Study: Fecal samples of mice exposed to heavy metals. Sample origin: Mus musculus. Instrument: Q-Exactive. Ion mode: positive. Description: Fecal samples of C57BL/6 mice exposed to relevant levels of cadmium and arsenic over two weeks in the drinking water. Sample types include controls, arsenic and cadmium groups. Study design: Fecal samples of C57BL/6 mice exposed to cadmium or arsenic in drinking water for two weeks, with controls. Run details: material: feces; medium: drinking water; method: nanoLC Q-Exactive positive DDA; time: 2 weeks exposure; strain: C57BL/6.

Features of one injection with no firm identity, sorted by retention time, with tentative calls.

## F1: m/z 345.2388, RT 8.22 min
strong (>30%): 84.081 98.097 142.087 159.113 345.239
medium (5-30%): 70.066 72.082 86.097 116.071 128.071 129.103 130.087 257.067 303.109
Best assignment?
Likely formula C17H32N2O5 ([M+H]+, ion C17H33N2O5+). A better scan would help confirm this.
Peak formulas, by exact mass: 70.066: C4H8N+ | 72.082: C4H10N+ | 84.081: C5H10N+ | 86.097: C5H12N+ | 98.097: C6H12N+ | 116.071: C5H10NO2+ | 128.071: C6H10NO2+ | 129.103: C6H13N2O+ | 130.087: C6H12NO2+ | 142.087: C7H12NO2+ | 159.113: C7H15N2O2+ (C10H18O3 lost) | 345.239: C17H33N2O5+ precursor

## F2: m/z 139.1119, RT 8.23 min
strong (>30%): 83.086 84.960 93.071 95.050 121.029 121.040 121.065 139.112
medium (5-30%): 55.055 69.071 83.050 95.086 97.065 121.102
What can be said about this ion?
Composition C9H15O+; not identified further.
Peak formulas, by exact mass: 55.055: C4H7+ (C5H8O lost) | 69.071: C5H9+ (C4H6O lost) | 83.050: C5H7O+ (C4H8 lost) | 83.086: C6H11+ (C3H4O lost) | 93.071: C7H9+ (C2H6O lost) | 95.050: C6H7O+ (C3H8 lost) | 95.086: C7H11+ (C2H4O lost) | 97.065: C6H9O+ (C3H6 lost) | 121.102: C9H13+ (H2O lost) | 139.112: C9H15O+ precursor

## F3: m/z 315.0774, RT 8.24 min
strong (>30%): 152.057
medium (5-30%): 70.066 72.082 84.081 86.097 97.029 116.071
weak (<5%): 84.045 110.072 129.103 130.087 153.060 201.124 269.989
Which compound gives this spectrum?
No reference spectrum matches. Formula: undetermined. Fragments with one fitting formula: 116.071 C5H10NO2+, 97.029 C5H5O2+, 86.097 C5H12N+, 84.081 C5H10N+, 72.082 C4H10N+, 70.066 C4H8N+.

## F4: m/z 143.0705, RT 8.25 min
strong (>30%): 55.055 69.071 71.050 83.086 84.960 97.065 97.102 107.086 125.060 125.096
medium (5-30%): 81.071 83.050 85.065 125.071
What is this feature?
Likely formula C7H10O3 ([M+H]+, ion C7H11O3+).
Peak formulas, by exact mass: 55.055: C4H7+ (C3H4O3 lost) | 69.071: C5H9+ (C2H2O3 lost) | 71.050: C4H7O+ (C3H4O2 lost) | 81.071: C6H9+ (CH2O3 lost) | 83.050: C5H7O+ (C2H4O2 lost) | 85.065: C5H9O+ (C2H2O2 lost) | 97.065: C6H9O+ (CH2O2 lost) | 125.060: C7H9O2+ (H2O lost)

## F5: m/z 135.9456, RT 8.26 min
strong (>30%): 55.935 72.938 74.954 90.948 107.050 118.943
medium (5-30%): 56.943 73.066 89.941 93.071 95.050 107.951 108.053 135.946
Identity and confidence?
Likely inorganic or metal-containing ion.

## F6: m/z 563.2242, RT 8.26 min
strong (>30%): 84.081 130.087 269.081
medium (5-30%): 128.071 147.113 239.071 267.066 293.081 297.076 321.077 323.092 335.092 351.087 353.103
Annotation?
Likely formula C27H34N2O11 ([M+H]+, ion C27H35N2O11+).
Peak formulas, by exact mass: 84.081: C5H10N+ | 128.071: C6H10NO2+ | 130.087: C6H12NO2+ | 147.113: C6H15N2O2+ | 239.071: C15H11O3+ | 267.066: C16H11O4+ | 269.081: C16H13O4+ | 293.081: C18H13O4+ | 297.076: C17H13O5+ | 323.092: C19H15O5+ | 353.103: C20H17O6+

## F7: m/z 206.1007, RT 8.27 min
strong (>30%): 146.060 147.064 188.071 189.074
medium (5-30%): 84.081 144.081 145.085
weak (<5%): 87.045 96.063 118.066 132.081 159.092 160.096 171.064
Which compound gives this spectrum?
Composition C11H13N2O2+; not identified further. What was isolated is the M+1 isotope of that ion.

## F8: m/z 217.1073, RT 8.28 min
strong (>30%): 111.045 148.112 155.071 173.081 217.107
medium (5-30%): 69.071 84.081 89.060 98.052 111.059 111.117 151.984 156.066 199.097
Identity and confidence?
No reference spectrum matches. Formula: undetermined. Losses from the precursor: H2O to 199.097. Fragments with one fitting formula: 148.112 C10H14N+, 111.117 C8H15+, 111.045 C6H7O2+, 89.060 C4H9O2+, 84.081 C5H10N+, 69.071 C5H9+. Possible markers: 89.060 (polyethylene glycol unit).

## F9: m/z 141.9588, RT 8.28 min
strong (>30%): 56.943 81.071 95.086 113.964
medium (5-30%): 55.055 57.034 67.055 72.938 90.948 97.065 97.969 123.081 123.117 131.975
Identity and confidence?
Likely iron adduct ion: FeC3H4NO2+.

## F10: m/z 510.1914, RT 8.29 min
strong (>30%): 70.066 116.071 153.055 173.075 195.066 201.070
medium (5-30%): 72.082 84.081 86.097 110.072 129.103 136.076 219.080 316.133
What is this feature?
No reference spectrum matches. Formula candidates: C23H32N3O8S+ (100% of fragment height). Fragments with one fitting formula: 116.071 C5H10NO2+, 110.072 C5H8N3+, 86.097 C5H12N+, 84.081 C5H10N+, 72.082 C4H10N+, 70.066 C4H8N+. Possible markers: 70.066 (proline immonium).

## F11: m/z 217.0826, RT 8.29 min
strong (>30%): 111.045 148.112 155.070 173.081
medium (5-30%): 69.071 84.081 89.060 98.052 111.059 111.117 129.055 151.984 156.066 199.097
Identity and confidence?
Tentative composition C8H13N2O5+. The call may need more than this one scan.

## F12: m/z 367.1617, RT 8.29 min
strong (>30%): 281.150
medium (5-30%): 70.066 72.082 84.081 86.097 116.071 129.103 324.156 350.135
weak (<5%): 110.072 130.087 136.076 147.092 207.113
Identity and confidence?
Tentative composition C16H23N4O6+.
Peak formulas, by exact mass: 70.066: C4H8N+ | 72.082: C4H10N+ | 84.081: C5H10N+ | 86.097: C5H12N+ | 110.072: C5H8N3+ | 116.071: C5H10NO2+ | 129.103: C6H13N2O+ | 147.092: C9H11N2+ | 281.150: C14H21N2O4+ (C2H2N2O2 lost) | 324.156: C15H22N3O5+ (HNCO lost) | 350.135: C16H20N3O6+ (NH3 lost)

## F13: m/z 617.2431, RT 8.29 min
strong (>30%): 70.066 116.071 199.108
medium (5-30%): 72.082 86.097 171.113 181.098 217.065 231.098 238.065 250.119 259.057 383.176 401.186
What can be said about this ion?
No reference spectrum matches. Formula: undetermined. Fragments with one fitting formula: 116.071 C5H10NO2+, 86.097 C5H12N+, 72.082 C4H10N+, 70.066 C4H8N+. Possible markers: 70.066 (proline immonium).

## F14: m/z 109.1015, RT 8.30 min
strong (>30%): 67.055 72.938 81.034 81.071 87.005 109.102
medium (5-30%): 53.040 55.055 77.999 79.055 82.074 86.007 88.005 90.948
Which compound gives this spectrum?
Composition C8H13+; not identified further. Possibly formed in the source.

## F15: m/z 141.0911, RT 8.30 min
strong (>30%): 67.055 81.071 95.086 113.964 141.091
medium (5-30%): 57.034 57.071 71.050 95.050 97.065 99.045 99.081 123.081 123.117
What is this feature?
Likely formula C8H12O2 ([M+H]+, ion C8H13O2+).
Peak formulas, by exact mass: 57.034: C3H5O+ (C5H8O lost) | 57.071: C4H9+ (C4H4O2 lost) | 67.055: C5H7+ (C3H6O2 lost) | 71.050: C4H7O+ (C4H6O lost) | 81.071: C6H9+ (C2H4O2 lost) | 95.050: C6H7O+ (C2H6O lost) | 95.086: C7H11+ (CH2O2 lost) | 97.065: C6H9O+ (C2H4O lost) | 99.045: C5H7O2+ (C3H6 lost) | 99.081: C6H11O+ (C2H2O lost) | 123.081: C8H11O+ (H2O lost) | 141.091: C8H13O2+ precursor

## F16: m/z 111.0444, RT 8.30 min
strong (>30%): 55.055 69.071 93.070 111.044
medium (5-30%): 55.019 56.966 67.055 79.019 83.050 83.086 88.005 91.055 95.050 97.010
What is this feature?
Likely formula C6H6O2 ([M+H]+, ion C6H7O2+).

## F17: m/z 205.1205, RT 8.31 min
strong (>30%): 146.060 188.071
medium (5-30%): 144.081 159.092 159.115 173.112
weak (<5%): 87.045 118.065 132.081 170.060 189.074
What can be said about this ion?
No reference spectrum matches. Formula: undetermined. Losses from the precursor: CH2O2 to 159.115. Fragments with one fitting formula: 159.092 C10H11N2+, 144.081 C10H10N+.

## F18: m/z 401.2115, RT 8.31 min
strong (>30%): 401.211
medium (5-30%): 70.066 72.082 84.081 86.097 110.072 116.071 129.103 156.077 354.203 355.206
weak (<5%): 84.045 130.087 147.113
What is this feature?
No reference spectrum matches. Formula: undetermined. Losses from the precursor: CH2O2 to 355.206. Fragments with one fitting formula: 156.077 C6H10N3O2+, 147.113 C6H15N2O2+, 116.071 C5H10NO2+, 110.072 C5H8N3+, 86.097 C5H12N+, 84.081 C5H10N+, 84.045 C4H6NO+, 72.082 C4H10N+, 70.066 C4H8N+. Possible markers: 110.072 (histidine immonium), 84.081 (lysine or pipecolate immonium), 84.045 (glutamate or glutamine fragment).

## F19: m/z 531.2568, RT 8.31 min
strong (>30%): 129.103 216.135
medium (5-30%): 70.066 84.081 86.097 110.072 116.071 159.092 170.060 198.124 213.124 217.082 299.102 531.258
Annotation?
Tentative composition C25H35N6O7+.
Structure candidates for C25H34N6O7 [M+H]+, most likely first: NCCCCC1NC(=O)C(CO)NC(=O)C(CCC(=O)O)NC(=O)C(Cc2c[nH]c3ccccc23)NC1=O (in silico) 0.13 | none of these 0.87
Peak formulas, by exact mass: 70.066: C4H8N+ | 84.081: C5H10N+ | 86.097: C5H12N+ | 110.072: C5H8N3+ | 116.071: C5H10NO2+ | 129.103: C6H13N2O+ | 159.092: C10H11N2+ | 170.060: C11H8NO+ | 198.124: C9H16N3O2+ | 213.124: C10H17N2O3+ | 216.135: C9H18N3O3+ | 217.082: C8H13N2O5+ | 531.258: C25H35N6O7+ precursor

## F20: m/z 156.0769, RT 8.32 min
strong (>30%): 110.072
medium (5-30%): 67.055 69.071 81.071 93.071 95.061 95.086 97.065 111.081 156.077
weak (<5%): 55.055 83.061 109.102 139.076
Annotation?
Tentatively histidine, NC(Cc1c[nH]cn1)C(=O)O or a related isomer (C6H9N3O2, [M+H]+).
Structure candidates for C6H9N3O2 [M+H]+, most likely first: histidine, NC(Cc1c[nH]cn1)C(=O)O 0.24 | none of these 0.76
Peak formulas, by exact mass: 55.055: C4H7+ (C2H3N3O2 lost) | 67.055: C5H7+ (CH3N3O2 lost) | 69.071: C5H9+ (CHN3O2 lost) | 83.061: C4H7N2+ (C2H3NO2 lost) | 95.061: C5H7N2+ (CH3NO2 lost) | 110.072: C5H8N3+ (CH2O2 lost) | 156.077: C6H10N3O2+ precursor

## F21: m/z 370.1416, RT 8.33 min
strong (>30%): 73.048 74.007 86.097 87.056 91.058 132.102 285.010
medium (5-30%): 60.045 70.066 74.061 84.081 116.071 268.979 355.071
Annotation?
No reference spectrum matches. Formula: undetermined. Fragments with one fitting formula: 116.071 C5H10NO2+, 87.056 C3H7N2O+, 86.097 C5H12N+, 84.081 C5H10N+, 74.061 C3H8NO+, 70.066 C4H8N+, 60.045 C2H6NO+. Possible markers: 86.097 (leucine or isoleucine immonium), 84.081 (lysine or pipecolate immonium), 70.066 (proline immonium).

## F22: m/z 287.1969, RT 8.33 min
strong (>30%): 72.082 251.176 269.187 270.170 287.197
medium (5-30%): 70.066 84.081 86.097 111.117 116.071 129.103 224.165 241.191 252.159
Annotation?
Tentatively the lipid FA 10:2;O3 amide of putrescine (C14H26N2O4, [M+H]+).
Peak formulas, by exact mass: 70.066: C4H8N+ | 72.082: C4H10N+ | 84.081: C5H10N+ | 86.097: C5H12N+ | 111.117: C8H15+ (C6H12N2O4 lost) | 116.071: C5H10NO2+ (C9H17NO2 lost) | 129.103: C6H13N2O+ (C8H14O3 lost) | 224.165: C13H22NO2+ (CH5NO2 lost) | 241.191: C13H25N2O2+ (CH2O2 lost) | 251.176: C14H23N2O2+ (2 H2O lost) | 269.187: C14H25N2O3+ (H2O lost) | 270.170: C14H24NO4+ (NH3 lost) | 287.197: C14H27N2O4+ precursor

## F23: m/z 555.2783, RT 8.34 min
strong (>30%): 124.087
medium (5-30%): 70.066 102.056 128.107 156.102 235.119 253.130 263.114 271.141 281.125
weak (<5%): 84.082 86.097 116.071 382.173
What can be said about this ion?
Likely formula C24H38N6O9 ([M+H]+, ion C24H39N6O9+).
Structure candidates for C24H38N6O9 [M+H]+, most likely first: CCC(C)C(NC(=O)C(CCC(=O)O)NC(C)=O)C(=O)NC(Cc1cn(C)cn1)C(=O)NC(CO)C(=O)OC (in silico) 0.13 | CCC(C)C(NC(=O)C(C)O)C(=O)NC(Cc1cn(C)cn1)C(=O)NC(C)C(=O)NC(CCC(=O)O)C(=O)O (in silico) 0.04 | none of these 0.83
Peak formulas, by exact mass: 70.066: C4H8N+ | 86.097: C5H12N+ | 102.056: C4H8NO2+ | 124.087: C6H10N3+ | 128.107: C7H14NO+ | 156.102: C8H14NO2+

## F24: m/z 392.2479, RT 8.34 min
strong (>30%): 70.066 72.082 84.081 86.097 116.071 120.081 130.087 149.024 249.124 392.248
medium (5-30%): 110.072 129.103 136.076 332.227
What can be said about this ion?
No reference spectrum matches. Formula: undetermined. Losses from the precursor: C2H4O2 to 332.227. Fragments with one fitting formula: 120.081 C8H10N+, 116.071 C5H10NO2+, 110.072 C5H8N3+, 86.097 C5H12N+, 84.081 C5H10N+, 72.082 C4H10N+, 70.066 C4H8N+. Possible markers: 120.081 (phenylalanine immonium), 110.072 (histidine immonium), 86.097 (leucine or isoleucine immonium).

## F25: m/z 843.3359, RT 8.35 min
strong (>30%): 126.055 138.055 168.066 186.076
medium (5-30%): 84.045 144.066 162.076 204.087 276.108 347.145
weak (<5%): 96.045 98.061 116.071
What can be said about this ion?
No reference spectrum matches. Formula: undetermined. Fragments with one fitting formula: 144.066 C6H10NO3+, 84.045 C4H6NO+.

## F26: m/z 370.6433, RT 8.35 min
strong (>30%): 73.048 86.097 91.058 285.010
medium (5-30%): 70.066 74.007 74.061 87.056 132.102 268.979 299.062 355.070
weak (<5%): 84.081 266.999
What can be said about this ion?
Likely siloxane background ion.

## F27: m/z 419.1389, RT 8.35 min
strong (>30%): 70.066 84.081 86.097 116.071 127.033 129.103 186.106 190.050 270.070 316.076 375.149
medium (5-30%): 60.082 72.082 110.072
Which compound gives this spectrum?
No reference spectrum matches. Formula candidates: C19H23N4O5S+ (100% of fragment height). Top candidate: [M+H]+ of C19H22N4O5S. Under C19H23N4O5S+: fragments: 375.149 C18H23N4O3S+, 316.076 C15H14N3O3S+, 270.070 C14H12N3OS+, 190.050 C10H8NO3+, 186.106 C8H16N3S+, 129.103 C6H13N2O+, 127.033 C5H7N2S+, 116.071 C5H10NO2+, 110.072 C5H8N3+, 86.097 C5H12N+, 84.081 C5H10N+, 72.082 C4H10N+, 70.066 C4H8N+, 60.082 C3H10N+. Losses from the precursor: CO2 to 375.149.

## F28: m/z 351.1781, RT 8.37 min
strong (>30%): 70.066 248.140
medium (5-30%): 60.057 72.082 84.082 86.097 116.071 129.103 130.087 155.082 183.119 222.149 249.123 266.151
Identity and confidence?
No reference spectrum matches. Formula: undetermined. Fragments with one fitting formula: 116.071 C5H10NO2+, 86.097 C5H12N+, 84.082 C5H10N+, 72.082 C4H10N+, 70.066 C4H8N+. Possible markers: 86.097 (leucine or isoleucine immonium), 84.082 (lysine or pipecolate immonium), 70.066 (proline immonium).

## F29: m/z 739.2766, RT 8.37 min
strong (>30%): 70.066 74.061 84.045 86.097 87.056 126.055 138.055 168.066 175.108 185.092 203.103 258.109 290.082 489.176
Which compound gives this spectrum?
Likely formula C27H46N8O12S2 ([M+H]+, ion C27H47N8O12S2+).
Peak formulas, by exact mass: 70.066: C4H8N+ | 74.061: C3H8NO+ | 84.045: C4H6NO+ | 86.097: C5H12N+ | 87.056: C3H7N2O+ | 126.055: C6H8NO2+ | 138.055: C7H8NO2+ | 168.066: C8H10NO3+ | 175.108: C7H15N2O3+ | 185.092: C8H13N2O3+ | 203.103: C8H15N2O4+
